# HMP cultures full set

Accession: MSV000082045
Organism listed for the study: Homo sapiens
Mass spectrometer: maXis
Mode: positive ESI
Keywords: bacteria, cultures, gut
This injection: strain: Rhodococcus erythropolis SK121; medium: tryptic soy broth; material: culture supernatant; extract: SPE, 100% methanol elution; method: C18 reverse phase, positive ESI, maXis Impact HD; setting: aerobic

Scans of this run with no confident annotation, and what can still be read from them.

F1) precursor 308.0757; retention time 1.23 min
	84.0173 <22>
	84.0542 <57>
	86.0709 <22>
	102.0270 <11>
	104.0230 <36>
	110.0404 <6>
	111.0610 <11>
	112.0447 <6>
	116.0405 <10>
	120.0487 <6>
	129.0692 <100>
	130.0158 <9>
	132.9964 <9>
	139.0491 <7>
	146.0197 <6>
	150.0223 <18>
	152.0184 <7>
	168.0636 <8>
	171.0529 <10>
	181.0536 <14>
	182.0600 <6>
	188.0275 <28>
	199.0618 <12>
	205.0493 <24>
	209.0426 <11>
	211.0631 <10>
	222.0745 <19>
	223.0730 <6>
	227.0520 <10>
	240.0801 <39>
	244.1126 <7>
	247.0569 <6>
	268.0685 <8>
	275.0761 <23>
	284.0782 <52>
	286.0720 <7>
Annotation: Neutral losses: C3H2O3 to 222.0745. Low-mass fragments fit 84.0542 C3H6N3+.

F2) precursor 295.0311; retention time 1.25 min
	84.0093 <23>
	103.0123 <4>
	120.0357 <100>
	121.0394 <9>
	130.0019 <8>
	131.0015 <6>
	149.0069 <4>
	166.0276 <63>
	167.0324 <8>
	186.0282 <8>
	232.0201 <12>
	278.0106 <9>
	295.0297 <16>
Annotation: Tentative composition C10H7N4O7+.

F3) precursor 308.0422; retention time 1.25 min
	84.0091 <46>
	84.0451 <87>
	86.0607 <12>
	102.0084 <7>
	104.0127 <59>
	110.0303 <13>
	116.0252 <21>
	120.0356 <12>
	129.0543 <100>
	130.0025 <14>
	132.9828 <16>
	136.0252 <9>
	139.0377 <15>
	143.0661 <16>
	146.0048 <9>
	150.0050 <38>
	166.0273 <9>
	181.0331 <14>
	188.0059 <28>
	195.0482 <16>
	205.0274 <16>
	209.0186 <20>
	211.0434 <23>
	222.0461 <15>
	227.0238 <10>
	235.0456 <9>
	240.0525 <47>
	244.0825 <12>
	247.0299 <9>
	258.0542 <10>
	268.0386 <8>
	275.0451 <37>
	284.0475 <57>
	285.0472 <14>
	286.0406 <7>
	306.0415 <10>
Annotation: Low-mass fragments fit 86.0607 C4H8NO+, 84.0451 C4H6NO+.

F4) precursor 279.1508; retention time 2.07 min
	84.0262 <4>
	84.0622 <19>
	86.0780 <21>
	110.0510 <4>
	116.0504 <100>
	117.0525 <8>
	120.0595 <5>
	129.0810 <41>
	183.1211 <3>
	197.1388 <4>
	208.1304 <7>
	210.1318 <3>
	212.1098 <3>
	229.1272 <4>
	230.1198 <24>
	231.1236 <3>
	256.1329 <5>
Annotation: Tentative composition C18H19N2O+. A better scan would help confirm this. Much of the strong signal is not assigned to this ion.

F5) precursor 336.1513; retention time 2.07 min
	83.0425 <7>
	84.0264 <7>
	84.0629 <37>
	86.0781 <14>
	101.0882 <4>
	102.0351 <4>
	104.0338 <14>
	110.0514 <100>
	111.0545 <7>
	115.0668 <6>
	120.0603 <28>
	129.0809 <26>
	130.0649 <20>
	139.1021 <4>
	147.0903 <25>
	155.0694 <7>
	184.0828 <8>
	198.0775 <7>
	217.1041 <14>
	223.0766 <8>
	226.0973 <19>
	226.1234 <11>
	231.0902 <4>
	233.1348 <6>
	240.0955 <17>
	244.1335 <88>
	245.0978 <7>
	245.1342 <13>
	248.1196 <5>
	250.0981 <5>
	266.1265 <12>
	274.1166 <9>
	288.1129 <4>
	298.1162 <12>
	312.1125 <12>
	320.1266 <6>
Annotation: Low-mass fragments fit 130.0649 C9H8N+, 104.0338 C3H6NO3+.

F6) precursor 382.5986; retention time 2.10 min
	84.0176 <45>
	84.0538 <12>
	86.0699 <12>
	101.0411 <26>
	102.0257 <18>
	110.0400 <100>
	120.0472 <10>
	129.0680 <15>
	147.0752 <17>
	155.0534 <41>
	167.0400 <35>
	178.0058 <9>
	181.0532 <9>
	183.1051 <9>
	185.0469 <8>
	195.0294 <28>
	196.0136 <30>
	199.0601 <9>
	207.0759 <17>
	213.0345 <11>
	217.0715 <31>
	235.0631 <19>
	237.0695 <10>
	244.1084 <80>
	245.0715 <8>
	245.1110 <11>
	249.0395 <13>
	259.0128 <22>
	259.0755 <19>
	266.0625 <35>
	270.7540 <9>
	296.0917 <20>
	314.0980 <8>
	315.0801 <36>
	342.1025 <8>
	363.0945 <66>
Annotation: Low-mass fragments fit 147.0752 C5H11N2O3+, 86.0699 C3H8N3+.

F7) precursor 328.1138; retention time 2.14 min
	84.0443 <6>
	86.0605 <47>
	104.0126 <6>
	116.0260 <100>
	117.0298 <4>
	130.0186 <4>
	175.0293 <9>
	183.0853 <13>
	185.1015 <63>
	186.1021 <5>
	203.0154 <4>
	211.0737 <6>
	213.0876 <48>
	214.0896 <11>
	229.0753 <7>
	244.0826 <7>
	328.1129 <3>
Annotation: Low-mass fragments fit 86.0605 C4H8NO+, 84.0443 C4H6NO+.

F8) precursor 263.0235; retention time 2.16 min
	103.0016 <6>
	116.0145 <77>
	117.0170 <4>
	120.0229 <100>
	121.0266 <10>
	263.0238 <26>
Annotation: Formula candidates: C10H7N4O3S+, score 0.44.

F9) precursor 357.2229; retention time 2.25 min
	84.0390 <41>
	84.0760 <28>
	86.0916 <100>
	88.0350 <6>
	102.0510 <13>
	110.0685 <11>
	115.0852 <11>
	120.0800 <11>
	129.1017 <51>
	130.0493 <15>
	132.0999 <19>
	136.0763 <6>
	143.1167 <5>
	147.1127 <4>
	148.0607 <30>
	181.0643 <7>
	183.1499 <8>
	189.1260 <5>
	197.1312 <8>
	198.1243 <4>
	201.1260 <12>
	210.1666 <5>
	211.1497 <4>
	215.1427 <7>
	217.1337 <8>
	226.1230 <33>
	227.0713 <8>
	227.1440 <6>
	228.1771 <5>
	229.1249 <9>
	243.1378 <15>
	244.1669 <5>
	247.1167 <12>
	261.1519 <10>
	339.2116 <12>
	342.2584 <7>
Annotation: Neutral losses: H2O to 339.2116. Low-mass fragments fit 136.0763 C8H10NO+, 130.0493 C5H8NO3+, 120.0800 C8H10N+, 115.0852 C5H11N2O+.

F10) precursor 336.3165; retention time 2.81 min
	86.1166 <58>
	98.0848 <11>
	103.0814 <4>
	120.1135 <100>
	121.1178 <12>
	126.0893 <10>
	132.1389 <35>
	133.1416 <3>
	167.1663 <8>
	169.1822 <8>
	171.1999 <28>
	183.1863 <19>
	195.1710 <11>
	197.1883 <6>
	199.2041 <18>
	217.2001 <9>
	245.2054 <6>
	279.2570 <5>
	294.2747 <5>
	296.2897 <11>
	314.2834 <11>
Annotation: Low-mass fragments fit 132.1389 C7H18NO+, 120.1135 C4H14N3O+.

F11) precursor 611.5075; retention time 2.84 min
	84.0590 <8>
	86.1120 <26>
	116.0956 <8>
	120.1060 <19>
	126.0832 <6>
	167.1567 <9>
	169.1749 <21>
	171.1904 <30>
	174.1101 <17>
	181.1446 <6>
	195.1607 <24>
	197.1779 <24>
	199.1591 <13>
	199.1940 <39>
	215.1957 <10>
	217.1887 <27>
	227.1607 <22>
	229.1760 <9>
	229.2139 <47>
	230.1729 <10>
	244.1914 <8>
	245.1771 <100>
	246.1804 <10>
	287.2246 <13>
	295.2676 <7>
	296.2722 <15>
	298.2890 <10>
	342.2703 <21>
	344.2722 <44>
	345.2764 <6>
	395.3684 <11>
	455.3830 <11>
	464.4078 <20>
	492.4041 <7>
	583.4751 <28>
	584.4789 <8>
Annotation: Neutral losses: C2H4 to 583.4751.

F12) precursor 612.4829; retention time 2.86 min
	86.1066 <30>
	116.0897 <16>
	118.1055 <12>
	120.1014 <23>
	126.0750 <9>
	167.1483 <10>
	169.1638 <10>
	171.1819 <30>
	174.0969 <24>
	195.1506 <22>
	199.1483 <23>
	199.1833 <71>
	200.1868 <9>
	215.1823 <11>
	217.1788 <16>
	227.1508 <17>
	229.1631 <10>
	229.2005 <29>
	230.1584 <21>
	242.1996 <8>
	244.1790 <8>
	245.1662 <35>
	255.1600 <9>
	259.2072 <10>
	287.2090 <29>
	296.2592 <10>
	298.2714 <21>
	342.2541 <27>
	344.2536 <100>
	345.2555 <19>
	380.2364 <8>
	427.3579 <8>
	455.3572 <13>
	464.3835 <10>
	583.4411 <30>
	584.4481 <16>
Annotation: Neutral losses: C2H4 to 584.4481. Low-mass fragments fit 120.1014 C5H14NO2+.

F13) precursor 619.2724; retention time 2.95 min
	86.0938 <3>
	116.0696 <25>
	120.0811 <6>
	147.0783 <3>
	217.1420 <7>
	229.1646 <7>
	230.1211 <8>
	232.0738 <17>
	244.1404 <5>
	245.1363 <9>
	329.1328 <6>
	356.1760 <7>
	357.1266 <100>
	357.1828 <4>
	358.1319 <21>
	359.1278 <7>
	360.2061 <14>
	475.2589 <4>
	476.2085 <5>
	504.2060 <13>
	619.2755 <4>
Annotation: Low-mass fragments fit 120.0811 C8H10N+, 116.0696 C5H10NO2+.

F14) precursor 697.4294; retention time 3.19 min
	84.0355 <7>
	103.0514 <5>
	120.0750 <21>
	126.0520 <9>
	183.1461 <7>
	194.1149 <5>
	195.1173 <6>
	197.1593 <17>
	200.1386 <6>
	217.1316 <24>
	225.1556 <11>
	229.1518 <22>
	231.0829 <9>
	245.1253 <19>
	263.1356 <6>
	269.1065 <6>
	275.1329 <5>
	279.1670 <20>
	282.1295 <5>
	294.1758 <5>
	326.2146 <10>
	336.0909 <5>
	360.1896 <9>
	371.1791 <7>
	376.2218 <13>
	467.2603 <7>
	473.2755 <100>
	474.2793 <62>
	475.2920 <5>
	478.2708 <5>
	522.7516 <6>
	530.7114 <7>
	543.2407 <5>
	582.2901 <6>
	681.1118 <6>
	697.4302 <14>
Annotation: Likely formula C37H56N6O7 ([M+H]+, ion C37H57N6O7+). A better scan would help confirm this. (p = 0.87).
Fragment ions: 697.4302: C37H57N6O7+ (precursor) | 582.2901: C30H40N5O7+ | 478.2708: C28H36N3O4+ | 474.2793: C34H36NO+ | 376.2218: C20H30N3O4+ | 360.1896: C19H26N3O4+ | 336.0909: C13H14N5O6+ | 294.1758: C10H24N5O5+ | 282.1295: C9H20N3O7+ | 275.1329: C10H19N4O5+ | 231.0829: C6H11N6O4+ | 225.1556: C7H21N4O4+ | 200.1386: C9H18N3O2+ | 195.1173: C15H15+

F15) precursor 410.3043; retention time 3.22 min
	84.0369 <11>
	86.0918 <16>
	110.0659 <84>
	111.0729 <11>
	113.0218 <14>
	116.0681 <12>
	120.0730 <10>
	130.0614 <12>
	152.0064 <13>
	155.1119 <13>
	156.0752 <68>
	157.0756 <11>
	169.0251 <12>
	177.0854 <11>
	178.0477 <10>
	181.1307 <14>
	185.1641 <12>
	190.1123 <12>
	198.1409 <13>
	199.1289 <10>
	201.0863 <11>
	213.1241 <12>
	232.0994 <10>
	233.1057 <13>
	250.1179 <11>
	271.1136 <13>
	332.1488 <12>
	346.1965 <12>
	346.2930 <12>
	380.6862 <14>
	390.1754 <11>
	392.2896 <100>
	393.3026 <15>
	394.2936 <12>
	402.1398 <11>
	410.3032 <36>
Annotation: Tentative composition C27H40NO2+. Much of the strong signal is not assigned to this ion.

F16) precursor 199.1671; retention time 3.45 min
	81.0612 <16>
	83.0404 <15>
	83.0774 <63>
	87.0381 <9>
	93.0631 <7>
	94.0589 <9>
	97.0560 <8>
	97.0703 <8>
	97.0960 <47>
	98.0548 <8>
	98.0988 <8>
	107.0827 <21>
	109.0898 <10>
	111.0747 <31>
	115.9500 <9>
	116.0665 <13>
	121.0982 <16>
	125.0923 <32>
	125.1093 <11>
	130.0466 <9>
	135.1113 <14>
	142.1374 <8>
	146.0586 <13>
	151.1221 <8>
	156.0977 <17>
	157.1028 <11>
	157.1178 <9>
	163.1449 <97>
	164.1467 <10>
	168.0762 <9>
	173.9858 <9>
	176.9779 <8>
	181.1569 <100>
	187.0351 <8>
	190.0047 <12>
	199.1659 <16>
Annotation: Neutral losses: H2O to 181.1569, 2 H2O to 163.1449.
